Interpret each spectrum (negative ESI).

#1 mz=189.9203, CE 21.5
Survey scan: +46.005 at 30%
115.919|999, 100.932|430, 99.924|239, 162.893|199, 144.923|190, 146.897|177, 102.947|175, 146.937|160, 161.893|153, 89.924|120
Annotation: Reads as inorganic or metal-containing ion. (p = 0.80). Observed at 702 s.

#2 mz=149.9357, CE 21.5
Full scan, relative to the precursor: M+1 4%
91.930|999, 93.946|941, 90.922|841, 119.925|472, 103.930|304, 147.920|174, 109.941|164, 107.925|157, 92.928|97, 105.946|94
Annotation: Reads as inorganic or metal-containing ion. (p = 0.80). Observed at 722 s.

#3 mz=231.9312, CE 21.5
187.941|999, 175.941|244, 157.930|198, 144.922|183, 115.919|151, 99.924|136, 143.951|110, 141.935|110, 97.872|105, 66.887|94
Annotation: Reads as inorganic or metal-containing ion. (p = 0.80). Observed at 723 s.

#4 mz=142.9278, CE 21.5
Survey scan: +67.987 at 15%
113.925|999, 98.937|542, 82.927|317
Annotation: Reads as inorganic or metal-containing ion. A better scan would help confirm this. (p = 0.78). Observed at 727 s.

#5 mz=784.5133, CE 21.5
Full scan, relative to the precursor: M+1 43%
277.217|999 [C18H29O2-], 784.514|889 [precursor], 255.233|301 [C16H31O2-], 524.302|70, 218.922|67, 738.470|54 [C40H69NO9P-], 454.943|43
Annotation: Likely the lipid PS 36:3 (C42H76NO10P, [M-H]-). (p = 0.84). Observed at 698 s.

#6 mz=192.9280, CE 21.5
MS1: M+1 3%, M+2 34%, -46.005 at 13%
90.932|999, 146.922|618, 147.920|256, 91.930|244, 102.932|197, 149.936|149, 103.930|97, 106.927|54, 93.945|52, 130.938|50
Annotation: Reads as inorganic or metal-containing ion. (p = 0.80). Observed at 699 s.

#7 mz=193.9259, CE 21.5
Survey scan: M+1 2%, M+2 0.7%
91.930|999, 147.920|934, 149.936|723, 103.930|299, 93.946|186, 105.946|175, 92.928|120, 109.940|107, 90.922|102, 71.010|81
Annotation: Reads as inorganic or metal-containing ion. (p = 0.80). Observed at 699 s.

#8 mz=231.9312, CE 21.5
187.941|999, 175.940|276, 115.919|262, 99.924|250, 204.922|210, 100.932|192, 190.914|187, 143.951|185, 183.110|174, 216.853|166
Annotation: Reads as inorganic or metal-containing ion. (p = 0.80). Observed at 702 s.

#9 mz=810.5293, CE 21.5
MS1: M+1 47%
279.233|999 [C18H31O2-], 810.529|653 [precursor], 112.984|132, 764.483|45
Annotation: Likely the lipid PS 38:4 (C44H78NO10P, [M-H]-). (p = 0.86). Observed at 705 s.

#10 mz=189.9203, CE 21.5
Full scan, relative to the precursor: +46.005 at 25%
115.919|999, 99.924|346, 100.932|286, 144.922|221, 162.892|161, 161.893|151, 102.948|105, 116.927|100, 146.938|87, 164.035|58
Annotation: Reads as inorganic or metal-containing ion. (p = 0.80). Observed at 723 s.

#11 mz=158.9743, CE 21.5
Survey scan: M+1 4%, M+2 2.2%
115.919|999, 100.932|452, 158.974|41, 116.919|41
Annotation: Reads as inorganic or metal-containing ion. (p = 0.80). Observed at 718 s.

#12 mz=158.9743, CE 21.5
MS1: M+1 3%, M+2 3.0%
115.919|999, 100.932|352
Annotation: Reads as inorganic or metal-containing ion. (p = 0.80). Observed at 708 s.

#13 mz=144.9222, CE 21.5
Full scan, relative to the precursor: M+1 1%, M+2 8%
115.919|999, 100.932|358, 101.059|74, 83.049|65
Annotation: Reads as inorganic or metal-containing ion. (p = 0.80). Observed at 695 s.

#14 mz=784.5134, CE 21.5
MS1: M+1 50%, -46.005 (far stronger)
784.513|999 [precursor], 277.217|829 [C18H29O2-], 255.232|288 [C16H31O2-], 724.624|153, 279.233|149 [C18H31O2-], 249.838|69, 141.974|62, 174.939|60, 163.099|58, 139.882|48
Annotation: Ion formula probably C42H75NO10P-. Likely class: Glycerophospholipids. (p = 0.86). Observed at 719 s.

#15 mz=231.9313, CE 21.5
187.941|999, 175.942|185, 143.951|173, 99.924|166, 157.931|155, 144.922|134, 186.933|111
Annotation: Reads as inorganic or metal-containing ion. (p = 0.80). Observed at 712 s.

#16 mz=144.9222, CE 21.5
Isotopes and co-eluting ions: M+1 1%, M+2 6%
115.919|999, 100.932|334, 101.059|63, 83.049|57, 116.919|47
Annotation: Reads as inorganic or metal-containing ion. (p = 0.80). Observed at 726 s.

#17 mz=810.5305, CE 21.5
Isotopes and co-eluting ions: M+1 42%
279.233|999 [C18H31O2-], 112.984|805, 810.530|686 [precursor], 68.994|98, 90.061|56
Annotation: Likely the lipid PS 38:4 (C44H78NO10P, [M-H]-). A better scan would help confirm this. (p = 0.80). Observed at 694 s.

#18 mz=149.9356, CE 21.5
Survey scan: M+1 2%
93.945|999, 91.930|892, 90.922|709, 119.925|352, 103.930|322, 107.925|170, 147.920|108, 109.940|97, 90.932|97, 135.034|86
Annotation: Reads as inorganic or metal-containing ion. (p = 0.80). Observed at 701 s.

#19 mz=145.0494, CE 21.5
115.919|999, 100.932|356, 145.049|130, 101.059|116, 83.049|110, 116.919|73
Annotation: Reads as inorganic or metal-containing ion. (p = 0.80) The spectrum may be mixed. Observed at 701 s.

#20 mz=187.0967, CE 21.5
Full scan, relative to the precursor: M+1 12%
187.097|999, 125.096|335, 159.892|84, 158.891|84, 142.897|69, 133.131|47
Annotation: Reads as inorganic or metal-containing ion. A better scan would help confirm this. (p = 0.78). Observed at 701 s.

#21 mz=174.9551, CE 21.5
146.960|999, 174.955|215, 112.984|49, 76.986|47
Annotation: Reads as inorganic or metal-containing ion. A better scan would help confirm this. (p = 0.78). Observed at 707 s.

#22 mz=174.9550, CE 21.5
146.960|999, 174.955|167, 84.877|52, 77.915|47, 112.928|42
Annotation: Reads as inorganic or metal-containing ion. (p = 0.65). Observed at 696 s.

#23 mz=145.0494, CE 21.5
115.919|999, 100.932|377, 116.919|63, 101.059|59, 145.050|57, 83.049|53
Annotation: Reads as inorganic or metal-containing ion. (p = 0.80) The spectrum may be mixed. Observed at 722 s.

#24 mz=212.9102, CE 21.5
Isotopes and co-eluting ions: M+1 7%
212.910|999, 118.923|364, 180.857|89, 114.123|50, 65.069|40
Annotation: Reads as inorganic or metal-containing ion. A better scan would help confirm this. (p = 0.78). Observed at 712 s.

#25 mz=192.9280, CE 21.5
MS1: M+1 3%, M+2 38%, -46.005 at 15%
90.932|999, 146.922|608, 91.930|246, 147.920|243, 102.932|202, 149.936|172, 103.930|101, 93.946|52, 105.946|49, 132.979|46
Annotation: Reads as inorganic or metal-containing ion. (p = 0.80). Observed at 709 s.

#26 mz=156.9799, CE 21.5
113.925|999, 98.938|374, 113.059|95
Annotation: Reads as inorganic or metal-containing ion. (p = 0.80). Observed at 710 s.

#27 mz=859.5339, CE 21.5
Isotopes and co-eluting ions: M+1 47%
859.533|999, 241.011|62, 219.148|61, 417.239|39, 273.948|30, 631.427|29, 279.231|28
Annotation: Ion C45H80O13P-, likely [M-H]- of C45H81O13P; structure open. Observed at 703 s.

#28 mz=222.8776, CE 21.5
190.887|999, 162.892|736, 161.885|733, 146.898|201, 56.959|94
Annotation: Reads as inorganic or metal-containing ion. (p = 0.80). Observed at 707 s.

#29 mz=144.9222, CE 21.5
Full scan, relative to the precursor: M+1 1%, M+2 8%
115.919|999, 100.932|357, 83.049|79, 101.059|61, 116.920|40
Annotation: Reads as inorganic or metal-containing ion. (p = 0.80). Observed at 705 s.

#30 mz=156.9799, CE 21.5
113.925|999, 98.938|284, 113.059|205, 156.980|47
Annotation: Reads as inorganic or metal-containing ion. (p = 0.80). Observed at 699 s.

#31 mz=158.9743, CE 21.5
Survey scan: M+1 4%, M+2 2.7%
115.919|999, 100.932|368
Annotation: Reads as inorganic or metal-containing ion. (p = 0.80). Observed at 698 s.

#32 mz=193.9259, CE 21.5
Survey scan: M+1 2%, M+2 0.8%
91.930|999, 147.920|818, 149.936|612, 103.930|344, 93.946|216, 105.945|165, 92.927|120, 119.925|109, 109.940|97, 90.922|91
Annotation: Reads as inorganic or metal-containing ion. (p = 0.80). Observed at 720 s.

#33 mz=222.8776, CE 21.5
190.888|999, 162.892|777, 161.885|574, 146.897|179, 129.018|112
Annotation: Reads as inorganic or metal-containing ion. (p = 0.80). Observed at 697 s.

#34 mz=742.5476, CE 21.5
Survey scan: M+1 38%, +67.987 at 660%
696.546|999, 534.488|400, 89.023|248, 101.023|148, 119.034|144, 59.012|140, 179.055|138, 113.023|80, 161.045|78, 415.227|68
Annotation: Composition C41H76NO10-; not identified further. Observed at 712 s.

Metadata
Sample origin: Solanum lycopersicum
Instrument: Thermo Q Exactive Plus Orbitrap
Sample metadata: treatment: hypoxia (48 h waterlogging); method: C30 reversed phase, negative mode; strain: Moneymaker; material: roots; extract: isopropanol/chloroform/methanol lipid extraction; chromatography: Reversed phase; Thermo Accucore C30 (150 x 2.1mm,2.6um)
Project: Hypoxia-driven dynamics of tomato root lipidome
